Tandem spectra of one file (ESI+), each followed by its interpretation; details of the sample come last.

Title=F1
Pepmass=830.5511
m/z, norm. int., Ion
544.321, 1, 
521.333, 1, 
520.321, 5, 
520.250, 3, 
519.323, 23, 
519.235, 3, 
518.320, 100, C24H50NNaO7P+
518.180, 3, 
485.257, 2, 
461.236, 4, 
460.248, 15, 
459.247, 84, 
459.125, 2, 
313.267, 3, 
184.071, 4, 
146.980, 4, 
105.116, 2, 
104.109, 36, 
Interpretation: Best ion formula, uncertain: C42H82NNaO11P+. This ion alone may not settle the call. (p = 0.70). Retention time: 356 s.

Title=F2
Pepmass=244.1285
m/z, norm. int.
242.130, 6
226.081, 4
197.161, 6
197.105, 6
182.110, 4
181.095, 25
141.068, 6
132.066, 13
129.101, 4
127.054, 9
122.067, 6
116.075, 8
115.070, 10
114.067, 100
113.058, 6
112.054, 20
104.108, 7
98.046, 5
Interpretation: By mass alone: 132.066 C5H10NO3+, 104.108 C5H14NO+. Candidate ion formulas, none certain: C10H18N3O4+, score 0.12. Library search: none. Retention time: 30 s.

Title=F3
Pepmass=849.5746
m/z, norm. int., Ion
390.269, 19, 
389.267, 68, C24H37O4+
387.257, 10, C24H35O4+
372.270, 30, 
371.259, 94, C24H35O3+
369.234, 10, 
360.259, 9, 
359.257, 25, C23H35O3+
354.242, 23, 
353.246, 100, C24H33O2+
353.201, 20, 
343.251, 14, C19H35O5+
342.249, 14, 
341.239, 26, 
335.234, 16, 
307.243, 8, C23H31+
131.089, 8, 
117.071, 8, C9H9+
Interpretation: Best ion formula, uncertain: C48H81O12+. The call may need more than this one scan. (p = 0.54). Retention time: 224 s.

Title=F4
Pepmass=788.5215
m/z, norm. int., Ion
788.522, 21, C45H75NO8P+ precursor
786.522, 8, 
747.469, 7, 
746.476, 9, C42H69NO8P+
745.466, 17, 
651.528, 20, 
649.514, 12, 
648.498, 28, 
647.500, 58, 
626.446, 7, 
625.516, 10, 
341.305, 13, C21H41O3+
339.278, 6, 
184.073, 100, C5H15NO4P+
164.009, 60, 
121.103, 7, C9H13+
120.969, 22, C2H2O4P+
95.087, 6, 
Interpretation: Best ion formula, uncertain: C45H75NO8P+. Likely class: Glycerophospholipids. (p = 0.70). Retention time: 465 s.

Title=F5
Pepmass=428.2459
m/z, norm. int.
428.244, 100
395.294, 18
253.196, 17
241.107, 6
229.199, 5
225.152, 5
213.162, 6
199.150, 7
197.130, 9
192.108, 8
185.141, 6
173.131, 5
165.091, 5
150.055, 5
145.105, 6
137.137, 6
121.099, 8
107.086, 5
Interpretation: By mass alone: 107.086 C8H11+. No formula scored well. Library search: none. Retention time: 319 s.

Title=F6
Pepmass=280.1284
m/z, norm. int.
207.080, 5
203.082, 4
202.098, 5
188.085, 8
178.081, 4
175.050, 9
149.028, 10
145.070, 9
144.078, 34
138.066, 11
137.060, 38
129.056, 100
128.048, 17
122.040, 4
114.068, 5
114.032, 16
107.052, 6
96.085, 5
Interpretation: Candidate ion formulas, none certain: C13H18N3O4+, score 0.59. If right, neutral C13H17N3O4, [M+H]+. Under C13H18N3O4+: peaks explained: 202.098 C11H12N3O+, 175.050 C9H7N2O2+, 144.078 C5H10N3O2+, 138.066 C6H8N3O+, 137.060 C8H9O2+, 129.056 C6H9O3+. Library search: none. Retention time: 137 s.

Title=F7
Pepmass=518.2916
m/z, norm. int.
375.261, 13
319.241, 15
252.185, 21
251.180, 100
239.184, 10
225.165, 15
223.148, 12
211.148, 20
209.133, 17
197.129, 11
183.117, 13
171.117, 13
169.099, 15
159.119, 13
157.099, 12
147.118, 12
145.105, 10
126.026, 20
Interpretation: By mass alone: 171.117 C13H15+, 147.118 C11H15+. No formula scored well. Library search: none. Retention time: 242 s.

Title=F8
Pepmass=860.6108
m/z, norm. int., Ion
681.537, 2, 
680.549, 6, C40H74NO7+
520.499, 3, 
519.497, 9, 
518.491, 27, C34H64NO2+
518.402, 2, 
502.494, 2, 
501.482, 3, 
500.481, 8, 
488.484, 3, 
281.266, 2, 
280.261, 15, 
264.263, 2, 
263.256, 20, 
262.253, 100, C18H32N+
256.261, 2, 
250.253, 10, C17H32N+
184.075, 7, C12H10NO+
Interpretation: A weak lead: Hex2Cer 34:2;O2, C46H85NO13, [M+H]+. (p = 0.75). Retention time: 471 s.

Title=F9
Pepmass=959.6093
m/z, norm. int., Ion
544.342, 7, C28H51NO7P+
524.274, 3, 
523.367, 10, 
522.354, 51, 
518.321, 6, 
505.350, 3, 
504.346, 11, 
485.265, 4, 
483.363, 21, 
482.360, 100, 
482.219, 4, 
480.304, 6, 
462.290, 3, 
459.252, 3, 
445.267, 5, 
339.289, 13, C21H39O3+
184.072, 26, C5H15NO4P+
104.109, 27, 
Interpretation: Ion formula C46H93N2O14P2+; adduct and structure open. A better scan would help confirm this. (p = 0.96). Retention time: 359 s.

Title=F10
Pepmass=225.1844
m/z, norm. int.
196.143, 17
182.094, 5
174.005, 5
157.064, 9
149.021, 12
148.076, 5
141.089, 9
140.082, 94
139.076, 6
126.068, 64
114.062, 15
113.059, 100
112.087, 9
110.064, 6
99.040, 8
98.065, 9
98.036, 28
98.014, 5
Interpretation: Candidate ion formulas, none certain: C14H25O2+, score 0.71. Under C14H25O2+: peaks explained: 139.076 C8H11O2+, 113.059 C6H9O2+. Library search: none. Retention time: 330 s.

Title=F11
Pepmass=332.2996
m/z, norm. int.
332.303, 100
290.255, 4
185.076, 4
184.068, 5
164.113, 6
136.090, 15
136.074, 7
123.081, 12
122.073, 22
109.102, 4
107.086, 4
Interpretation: Neutral losses: C3H6 to 290.255. By mass alone: 109.102 C8H13+, 107.086 C8H11+. No formula scored well. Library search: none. Retention time: 464 s.

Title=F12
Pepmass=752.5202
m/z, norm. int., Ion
752.527, 13, C42H75NO8P+ precursor
694.513, 3, 
694.465, 5, 
693.449, 10, C39H66O8P+
571.461, 4, 
570.459, 11, 
569.456, 17, 
548.468, 3, 
547.480, 13, 
439.207, 2, 
386.275, 5, 
385.282, 3, 
385.258, 3, 
237.226, 3, 
211.205, 2, 
185.080, 4, 
184.075, 100, 
146.983, 46, C4H4O4P+
Interpretation: Best ion formula, uncertain: C42H75NO8P+. (p = 0.50). Retention time: 448 s.

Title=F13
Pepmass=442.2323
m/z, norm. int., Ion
442.232, 100, C24H32N3O5+ precursor
440.222, 6, 
424.224, 2, C24H30N3O4+
398.223, 2, 
397.228, 8, 
396.230, 25, C23H30N3O3+
368.237, 2, C22H30N3O2+
350.225, 2, C22H28N3O+
349.212, 2, C19H29N2O4+
275.125, 2, 
254.137, 2, C13H20NO4+
253.148, 2, 
241.123, 2, C16H17O2+
197.139, 2, 
173.100, 2, 
169.089, 2, 
145.103, 3, 
114.063, 3, 
Interpretation: Best ion formula, uncertain: C24H32N3O5+. (p = 0.82). Retention time: 214 s.

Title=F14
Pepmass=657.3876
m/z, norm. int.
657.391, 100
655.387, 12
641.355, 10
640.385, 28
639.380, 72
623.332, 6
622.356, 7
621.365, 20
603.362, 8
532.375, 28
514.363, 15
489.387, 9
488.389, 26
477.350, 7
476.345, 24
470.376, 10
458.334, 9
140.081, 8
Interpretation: Neutral losses: H2O to 639.380, 2 H2O to 621.365, 3 H2O to 603.362. Candidate ion formulas, none certain: C40H53N2O6+, score 0.24. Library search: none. Retention time: 232 s.

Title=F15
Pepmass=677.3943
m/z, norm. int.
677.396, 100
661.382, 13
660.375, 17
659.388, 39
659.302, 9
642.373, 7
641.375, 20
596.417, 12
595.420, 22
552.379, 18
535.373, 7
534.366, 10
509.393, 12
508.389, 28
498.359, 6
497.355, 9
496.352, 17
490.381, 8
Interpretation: Neutral losses: NH3 to 660.375, H2O to 659.388, 2 H2O to 641.375. No formula scored well. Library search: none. Retention time: 249 s.

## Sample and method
Source given for the study: animalia
Acquired on: maXis
Preparation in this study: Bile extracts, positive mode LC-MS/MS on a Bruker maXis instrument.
Method: positive mode LC-MS/MS, maXis
Material: bile
Study: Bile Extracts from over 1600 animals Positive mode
Tags: Bile Acids, Animals, Bile Salts
